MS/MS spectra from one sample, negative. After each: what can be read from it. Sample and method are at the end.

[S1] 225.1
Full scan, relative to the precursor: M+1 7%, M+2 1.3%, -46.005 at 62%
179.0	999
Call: Tentative composition C7H13O8-. This scan alone may not settle the call. tR 1611 s. CE 35.

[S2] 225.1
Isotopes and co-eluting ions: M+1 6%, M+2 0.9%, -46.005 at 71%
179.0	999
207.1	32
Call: Tentative composition C7H13O8-. tR 1653 s. CE 35.

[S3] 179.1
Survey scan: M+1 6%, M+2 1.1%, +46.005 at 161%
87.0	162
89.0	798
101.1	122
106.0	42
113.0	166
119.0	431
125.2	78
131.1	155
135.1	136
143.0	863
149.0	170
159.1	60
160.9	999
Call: Tentative composition C6H11O6-. This scan alone may not settle the call. tR 1611 s. CE 35.

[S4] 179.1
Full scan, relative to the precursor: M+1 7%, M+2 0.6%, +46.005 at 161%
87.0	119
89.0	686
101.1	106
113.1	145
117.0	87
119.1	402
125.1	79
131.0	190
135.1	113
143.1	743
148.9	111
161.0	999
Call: Tentative composition C6H11O6-. This scan alone may not settle the call. tR 1619 s. CE 35.

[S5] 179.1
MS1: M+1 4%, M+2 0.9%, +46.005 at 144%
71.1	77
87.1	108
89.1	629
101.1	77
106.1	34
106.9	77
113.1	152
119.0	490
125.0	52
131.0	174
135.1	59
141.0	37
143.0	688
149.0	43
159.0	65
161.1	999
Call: Tentative composition C6H11O6-. This scan alone may not settle the call. tR 1617 s. CE 35.

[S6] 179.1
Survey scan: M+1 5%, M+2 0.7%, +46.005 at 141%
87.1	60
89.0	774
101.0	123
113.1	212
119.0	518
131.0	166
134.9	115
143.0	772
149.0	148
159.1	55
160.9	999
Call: Tentative composition C6H11O6-. This scan alone may not settle the call. tR 1651 s. CE 35.

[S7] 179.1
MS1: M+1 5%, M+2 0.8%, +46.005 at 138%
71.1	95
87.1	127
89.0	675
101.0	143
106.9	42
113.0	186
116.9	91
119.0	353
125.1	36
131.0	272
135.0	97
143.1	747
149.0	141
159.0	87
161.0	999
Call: Tentative composition C6H11O6-. This scan alone may not settle the call. tR 1661 s. CE 35.

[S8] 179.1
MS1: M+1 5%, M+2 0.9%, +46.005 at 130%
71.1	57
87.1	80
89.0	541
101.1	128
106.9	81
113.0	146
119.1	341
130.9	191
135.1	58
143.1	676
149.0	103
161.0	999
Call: Tentative composition C6H11O6-. This scan alone may not settle the call. tR 1652 s. CE 35.

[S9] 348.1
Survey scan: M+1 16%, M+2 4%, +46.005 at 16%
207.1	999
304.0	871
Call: Tentative composition C16H18N3O4S-. This scan alone may not settle the call. tR 1622 s. CE 35.

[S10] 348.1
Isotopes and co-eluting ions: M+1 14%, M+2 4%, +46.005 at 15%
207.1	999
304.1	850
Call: [M-H]- of C16H19N3O4S; a weak lead is Ampicillin, CC1(C)SC2C(NC(=O)C(N)c3ccccc3)C(=O)N2C1C(=O)O or something close to it. This scan alone may not settle the call. tR 1643 s. CE 35.
Possible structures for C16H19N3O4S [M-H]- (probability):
  Ampicillin, CC1(C)SC2C(NC(=O)C(N)c3ccccc3)C(=O)N2C1C(=O)O (68%)
  Penicillin T, CC1(C)SC2C(NC(=O)Cc3ccc(N)cc3)C(=O)N2C1C(=O)O (3%)
  other (29%)

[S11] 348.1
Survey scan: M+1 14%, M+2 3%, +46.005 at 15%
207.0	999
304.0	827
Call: [M-H]- of C16H19N3O4S; a weak lead is Ampicillin, CC1(C)SC2C(NC(=O)C(N)c3ccccc3)C(=O)N2C1C(=O)O or something close to it. This scan alone may not settle the call. tR 1641 s. CE 35.
Possible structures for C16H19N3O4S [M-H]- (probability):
  Ampicillin, CC1(C)SC2C(NC(=O)C(N)c3ccccc3)C(=O)N2C1C(=O)O (68%)
  Penicillin T, CC1(C)SC2C(NC(=O)Cc3ccc(N)cc3)C(=O)N2C1C(=O)O (3%)
  other (29%)

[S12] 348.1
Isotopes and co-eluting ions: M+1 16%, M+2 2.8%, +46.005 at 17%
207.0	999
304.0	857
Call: [M-H]- of C16H19N3O4S; a weak lead is Ampicillin, CC1(C)SC2C(NC(=O)C(N)c3ccccc3)C(=O)N2C1C(=O)O or something close to it. This scan alone may not settle the call. tR 1632 s. CE 35.
Possible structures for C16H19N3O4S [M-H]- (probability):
  Ampicillin, CC1(C)SC2C(NC(=O)C(N)c3ccccc3)C(=O)N2C1C(=O)O (56%)
  CC1(C)SC2CN(NC(=O)Cc3ccccc3)C(=O)N2C1C(=O)O (6%)
  Penicillin T, CC1(C)SC2C(NC(=O)Cc3ccc(N)cc3)C(=O)N2C1C(=O)O (6%)
  cephradine, CC1=C(C(=O)O)N2C(=O)C(NC(=O)C(N)C3=CCC=CC3)C2SC1 (4%)
  other (28%)

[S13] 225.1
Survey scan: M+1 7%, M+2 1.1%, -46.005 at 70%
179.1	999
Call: Tentative composition C7H13O8-. Another ion of the same compound would help confirm this. tR 1621 s. CE 35.

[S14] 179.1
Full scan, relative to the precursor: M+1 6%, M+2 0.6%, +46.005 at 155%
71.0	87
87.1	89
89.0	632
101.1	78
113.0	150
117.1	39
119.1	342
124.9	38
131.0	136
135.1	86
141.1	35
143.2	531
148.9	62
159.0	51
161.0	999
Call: Tentative composition C6H11O6-. This scan alone may not settle the call. tR 1613 s. CE 35.

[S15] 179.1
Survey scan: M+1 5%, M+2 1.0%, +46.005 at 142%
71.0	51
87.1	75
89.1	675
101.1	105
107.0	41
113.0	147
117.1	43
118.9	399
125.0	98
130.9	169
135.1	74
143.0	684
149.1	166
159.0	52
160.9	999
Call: Tentative composition C6H11O6-. This scan alone may not settle the call. tR 1654 s. CE 35.

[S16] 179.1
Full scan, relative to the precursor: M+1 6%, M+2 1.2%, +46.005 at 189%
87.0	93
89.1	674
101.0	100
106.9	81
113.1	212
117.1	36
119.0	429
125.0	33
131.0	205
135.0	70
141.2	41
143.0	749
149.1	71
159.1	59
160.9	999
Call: Tentative composition C6H11O6-. Another ion of the same compound would help confirm this. tR 1604 s. CE 35.

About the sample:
Listed for the study as a whole: Jatropha curcas, blank sample
MS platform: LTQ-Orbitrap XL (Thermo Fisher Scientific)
Sample metadata: isolate: KDRI2022_SE15_JC0004; tissue: fruit; dev stage: stage 4; organism: Jatropha curcas
Dataset: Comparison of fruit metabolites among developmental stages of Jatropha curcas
